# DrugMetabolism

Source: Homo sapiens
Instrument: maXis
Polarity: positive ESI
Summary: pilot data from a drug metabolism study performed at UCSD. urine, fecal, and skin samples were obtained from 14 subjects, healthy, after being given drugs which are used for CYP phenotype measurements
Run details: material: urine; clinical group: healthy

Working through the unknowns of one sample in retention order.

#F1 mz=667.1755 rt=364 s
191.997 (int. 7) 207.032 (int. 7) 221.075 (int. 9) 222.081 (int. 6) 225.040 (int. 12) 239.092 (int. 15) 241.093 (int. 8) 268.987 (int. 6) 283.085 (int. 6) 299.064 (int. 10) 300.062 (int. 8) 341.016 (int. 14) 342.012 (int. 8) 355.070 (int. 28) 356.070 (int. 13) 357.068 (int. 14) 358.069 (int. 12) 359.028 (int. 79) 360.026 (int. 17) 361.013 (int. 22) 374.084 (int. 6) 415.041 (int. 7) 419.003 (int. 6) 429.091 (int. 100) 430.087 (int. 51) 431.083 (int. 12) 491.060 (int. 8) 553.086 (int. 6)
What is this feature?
Likely siloxane background ion. Confidence 0.95.

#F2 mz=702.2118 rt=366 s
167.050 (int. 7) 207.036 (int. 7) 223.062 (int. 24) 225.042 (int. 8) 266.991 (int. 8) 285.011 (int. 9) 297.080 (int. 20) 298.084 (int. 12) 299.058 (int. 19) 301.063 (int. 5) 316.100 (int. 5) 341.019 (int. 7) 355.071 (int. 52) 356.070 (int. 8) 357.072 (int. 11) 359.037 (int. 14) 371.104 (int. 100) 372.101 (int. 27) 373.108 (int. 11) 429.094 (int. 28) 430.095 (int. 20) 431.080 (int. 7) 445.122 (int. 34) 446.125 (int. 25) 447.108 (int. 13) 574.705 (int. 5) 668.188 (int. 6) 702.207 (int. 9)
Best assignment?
Likely siloxane background ion. Confidence 0.95.

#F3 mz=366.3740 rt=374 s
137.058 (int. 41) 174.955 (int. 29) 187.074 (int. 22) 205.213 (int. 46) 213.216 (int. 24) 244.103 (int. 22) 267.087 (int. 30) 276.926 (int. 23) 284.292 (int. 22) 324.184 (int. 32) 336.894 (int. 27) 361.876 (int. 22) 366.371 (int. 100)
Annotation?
Ion formula probably C24H48NO+. A better scan would help confirm this.

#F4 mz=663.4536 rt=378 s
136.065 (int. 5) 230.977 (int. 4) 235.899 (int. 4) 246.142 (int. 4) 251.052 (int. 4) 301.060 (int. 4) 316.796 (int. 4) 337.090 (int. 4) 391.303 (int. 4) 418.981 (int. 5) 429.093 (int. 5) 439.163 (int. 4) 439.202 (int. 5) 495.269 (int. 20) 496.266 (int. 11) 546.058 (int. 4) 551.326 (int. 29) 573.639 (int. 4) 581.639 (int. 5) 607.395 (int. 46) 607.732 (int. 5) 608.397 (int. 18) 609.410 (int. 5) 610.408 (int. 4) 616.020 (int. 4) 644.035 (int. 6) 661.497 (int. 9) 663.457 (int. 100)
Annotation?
Composition C42H64O4P+; not identified further.

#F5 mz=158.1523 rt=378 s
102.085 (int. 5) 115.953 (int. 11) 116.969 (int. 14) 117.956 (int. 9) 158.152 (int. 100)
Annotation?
Likely inorganic or metal-containing ion. A better scan would help confirm this. Confidence 0.76.

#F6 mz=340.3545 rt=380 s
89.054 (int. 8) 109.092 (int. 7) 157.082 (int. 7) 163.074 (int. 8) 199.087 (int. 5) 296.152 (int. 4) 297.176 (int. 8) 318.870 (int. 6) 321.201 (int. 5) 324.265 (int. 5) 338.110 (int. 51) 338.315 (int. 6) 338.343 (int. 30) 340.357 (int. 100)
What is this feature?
Ion formula probably C22H46NO+. A better scan would help confirm this.

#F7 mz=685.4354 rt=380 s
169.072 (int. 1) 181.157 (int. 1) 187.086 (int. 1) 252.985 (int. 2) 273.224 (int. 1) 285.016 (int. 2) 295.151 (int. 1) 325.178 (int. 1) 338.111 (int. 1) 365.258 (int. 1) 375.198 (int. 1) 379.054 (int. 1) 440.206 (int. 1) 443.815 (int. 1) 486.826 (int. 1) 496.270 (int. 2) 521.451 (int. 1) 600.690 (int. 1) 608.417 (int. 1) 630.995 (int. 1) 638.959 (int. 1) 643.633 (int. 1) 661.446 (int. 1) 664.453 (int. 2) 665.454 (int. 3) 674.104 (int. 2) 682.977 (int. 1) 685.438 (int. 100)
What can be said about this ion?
Ion formula probably C42H63NaO4P+. Another ion of the same compound would help confirm this.

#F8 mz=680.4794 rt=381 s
158.982 (int. 5) [C5H4O4P+] 257.007 (int. 4) 290.971 (int. 3) 293.077 (int. 4) 337.040 (int. 4) 337.104 (int. 6) 338.102 (int. 4) 365.133 (int. 38) 366.136 (int. 6) 366.169 (int. 4) 367.125 (int. 3) 383.139 (int. 3) 397.283 (int. 3) 438.905 (int. 4) 440.230 (int. 4) [C26H35NO3P+] 495.273 (int. 21) 551.326 (int. 29) [C34H48O4P+ (loss of C8H19N)] 552.328 (int. 10) 552.364 (int. 4) 564.986 (int. 4) 588.434 (int. 3) 602.063 (int. 3) 607.338 (int. 4) 607.393 (int. 36) [C38H56O4P+ (loss of C4H11N)] 608.395 (int. 16) 663.455 (int. 100) [C42H64O4P+ (loss of NH3)] 664.459 (int. 50) 665.457 (int. 13)
Best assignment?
Tentatively Tris(2,4-di-tert-butylphenyl)phosphate, CC(C)(C)c1ccc(OP(=O)(Oc2ccc(C(C)(C)C)cc2C(C)(C)C)Oc2ccc(C(C)(C)C)cc2C(C)(C)C)c(C(C)(C)C)c1 (C42H63O4P, [M+NH4]+). Confidence 0.62.
Chance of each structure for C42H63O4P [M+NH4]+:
Tris(2,4-di-tert-butylphenyl)phosphate, CC(C)(C)c1ccc(OP(=O)(Oc2ccc(C(C)(C)C)cc2C(C)(C)C)Oc2ccc(C(C)(C)C)cc2C(C)(C)C)c(C(C)(C)C)c1: 0.62
none of these: 0.38

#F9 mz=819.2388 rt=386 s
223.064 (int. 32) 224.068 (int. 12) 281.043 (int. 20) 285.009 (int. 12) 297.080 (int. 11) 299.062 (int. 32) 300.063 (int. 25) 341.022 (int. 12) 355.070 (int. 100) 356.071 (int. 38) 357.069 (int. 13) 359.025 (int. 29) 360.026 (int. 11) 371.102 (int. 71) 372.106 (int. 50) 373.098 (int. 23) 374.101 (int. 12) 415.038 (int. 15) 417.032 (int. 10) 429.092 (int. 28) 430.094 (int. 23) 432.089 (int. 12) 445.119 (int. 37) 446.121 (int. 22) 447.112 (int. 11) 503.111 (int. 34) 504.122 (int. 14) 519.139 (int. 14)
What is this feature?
Likely siloxane background ion. A better scan would help confirm this. Confidence 0.93.

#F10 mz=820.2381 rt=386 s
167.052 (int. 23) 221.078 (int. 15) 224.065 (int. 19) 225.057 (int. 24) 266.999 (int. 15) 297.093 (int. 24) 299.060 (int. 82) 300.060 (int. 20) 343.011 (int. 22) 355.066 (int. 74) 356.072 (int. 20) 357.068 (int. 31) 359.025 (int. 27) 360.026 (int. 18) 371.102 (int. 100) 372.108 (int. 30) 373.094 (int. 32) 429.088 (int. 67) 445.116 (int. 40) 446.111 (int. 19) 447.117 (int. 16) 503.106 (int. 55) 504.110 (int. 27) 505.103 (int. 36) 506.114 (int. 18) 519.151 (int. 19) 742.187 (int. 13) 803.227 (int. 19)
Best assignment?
Precursor loses C6H6 to 742.187. No formula scored well. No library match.

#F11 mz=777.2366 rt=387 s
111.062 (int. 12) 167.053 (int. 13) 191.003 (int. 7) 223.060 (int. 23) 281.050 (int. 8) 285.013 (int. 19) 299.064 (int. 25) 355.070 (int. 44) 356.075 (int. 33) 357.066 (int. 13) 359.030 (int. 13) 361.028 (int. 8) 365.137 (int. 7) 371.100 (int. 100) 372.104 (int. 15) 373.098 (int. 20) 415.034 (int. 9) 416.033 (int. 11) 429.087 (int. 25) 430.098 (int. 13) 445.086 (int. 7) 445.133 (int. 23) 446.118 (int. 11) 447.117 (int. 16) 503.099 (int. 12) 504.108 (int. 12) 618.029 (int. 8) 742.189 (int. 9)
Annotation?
Likely siloxane background ion. A better scan would help confirm this. Confidence 0.93.

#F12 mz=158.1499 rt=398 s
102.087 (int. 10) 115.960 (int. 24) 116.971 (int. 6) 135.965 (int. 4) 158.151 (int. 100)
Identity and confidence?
Likely inorganic or metal-containing ion. A better scan would help confirm this. Confidence 0.78.

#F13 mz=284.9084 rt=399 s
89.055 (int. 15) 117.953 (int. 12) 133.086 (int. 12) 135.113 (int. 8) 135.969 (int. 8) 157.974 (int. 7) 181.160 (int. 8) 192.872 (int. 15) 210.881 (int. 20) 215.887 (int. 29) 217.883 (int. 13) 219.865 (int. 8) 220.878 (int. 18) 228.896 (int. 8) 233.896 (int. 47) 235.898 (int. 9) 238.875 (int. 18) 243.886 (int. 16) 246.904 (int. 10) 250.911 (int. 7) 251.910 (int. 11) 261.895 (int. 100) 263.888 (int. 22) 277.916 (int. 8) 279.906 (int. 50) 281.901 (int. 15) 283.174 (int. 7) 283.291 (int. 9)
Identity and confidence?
Likely inorganic or metal-containing ion. A better scan would help confirm this. Confidence 0.66.

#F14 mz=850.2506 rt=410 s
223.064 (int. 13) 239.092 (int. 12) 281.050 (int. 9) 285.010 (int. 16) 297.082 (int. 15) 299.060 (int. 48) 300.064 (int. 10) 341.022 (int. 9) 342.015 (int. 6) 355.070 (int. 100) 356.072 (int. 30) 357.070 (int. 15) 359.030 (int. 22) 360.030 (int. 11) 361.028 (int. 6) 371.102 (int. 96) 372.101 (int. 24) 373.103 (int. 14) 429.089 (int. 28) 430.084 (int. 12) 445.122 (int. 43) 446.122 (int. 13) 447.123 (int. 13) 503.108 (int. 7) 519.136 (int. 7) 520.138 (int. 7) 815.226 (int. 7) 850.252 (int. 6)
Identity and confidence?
Likely siloxane background ion. Confidence 0.95.

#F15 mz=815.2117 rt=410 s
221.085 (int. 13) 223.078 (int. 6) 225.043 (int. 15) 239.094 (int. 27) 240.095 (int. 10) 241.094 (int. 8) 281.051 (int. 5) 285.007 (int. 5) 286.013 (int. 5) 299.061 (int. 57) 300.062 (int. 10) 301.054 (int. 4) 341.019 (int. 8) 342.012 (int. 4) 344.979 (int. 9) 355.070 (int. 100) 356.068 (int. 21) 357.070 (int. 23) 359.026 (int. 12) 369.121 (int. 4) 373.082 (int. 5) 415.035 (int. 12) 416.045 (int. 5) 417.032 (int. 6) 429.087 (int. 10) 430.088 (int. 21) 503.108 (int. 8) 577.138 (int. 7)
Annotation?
Likely siloxane background ion. Confidence 0.95.

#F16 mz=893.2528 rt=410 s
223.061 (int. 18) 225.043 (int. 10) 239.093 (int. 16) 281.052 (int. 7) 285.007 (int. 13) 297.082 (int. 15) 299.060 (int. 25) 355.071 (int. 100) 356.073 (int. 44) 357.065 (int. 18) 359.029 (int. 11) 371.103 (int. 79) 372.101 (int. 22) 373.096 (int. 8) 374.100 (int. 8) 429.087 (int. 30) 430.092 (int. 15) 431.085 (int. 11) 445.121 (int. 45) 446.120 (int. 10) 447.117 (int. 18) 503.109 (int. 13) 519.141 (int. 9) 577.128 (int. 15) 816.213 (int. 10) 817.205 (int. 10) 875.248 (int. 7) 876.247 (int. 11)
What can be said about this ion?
Likely siloxane background ion. A better scan would help confirm this. Confidence 0.93.

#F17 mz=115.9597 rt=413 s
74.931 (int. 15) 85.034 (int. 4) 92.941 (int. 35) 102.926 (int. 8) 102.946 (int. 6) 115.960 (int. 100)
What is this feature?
Likely inorganic or metal-containing ion. A better scan would help confirm this. Confidence 0.77.

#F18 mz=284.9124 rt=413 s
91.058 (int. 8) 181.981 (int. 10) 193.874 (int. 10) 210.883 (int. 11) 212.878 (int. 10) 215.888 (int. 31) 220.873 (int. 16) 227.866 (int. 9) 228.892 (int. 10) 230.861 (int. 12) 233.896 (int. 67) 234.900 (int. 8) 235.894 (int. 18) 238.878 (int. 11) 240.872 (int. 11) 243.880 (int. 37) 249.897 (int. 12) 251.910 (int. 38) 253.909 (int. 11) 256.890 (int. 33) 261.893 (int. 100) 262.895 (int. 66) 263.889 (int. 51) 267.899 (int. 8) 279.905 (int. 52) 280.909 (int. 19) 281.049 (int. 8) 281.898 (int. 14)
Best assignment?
Likely inorganic or metal-containing ion. Confidence 0.80.

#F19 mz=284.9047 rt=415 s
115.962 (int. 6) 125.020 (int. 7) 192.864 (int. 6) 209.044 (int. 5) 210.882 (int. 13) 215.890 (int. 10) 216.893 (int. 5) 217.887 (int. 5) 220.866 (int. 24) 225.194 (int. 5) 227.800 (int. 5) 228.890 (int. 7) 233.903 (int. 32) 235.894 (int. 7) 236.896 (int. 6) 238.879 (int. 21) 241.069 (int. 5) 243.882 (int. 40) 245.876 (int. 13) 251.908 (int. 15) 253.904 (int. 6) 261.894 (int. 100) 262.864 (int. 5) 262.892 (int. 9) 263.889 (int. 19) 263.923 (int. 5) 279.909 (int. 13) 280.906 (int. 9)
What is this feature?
Likely inorganic or metal-containing ion. Confidence 0.80.
